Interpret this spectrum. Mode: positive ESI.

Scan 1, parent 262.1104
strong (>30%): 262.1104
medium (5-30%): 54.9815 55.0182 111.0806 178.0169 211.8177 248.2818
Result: By mass alone: 111.0806 C7H11O+, 55.0182 C3H3O+. Formula candidates: C11H20NO4S+ (59% of fragment height). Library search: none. It comes off at 3.5 min.

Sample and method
Sample origin: Mus musculus
Instrument: Q Exactive
Extract: methanol-water (1:1)
Sex: female
Method: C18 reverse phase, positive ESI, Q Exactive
Material: uterus
Project: ABX 3D Mouse Plates 17-21
Accession: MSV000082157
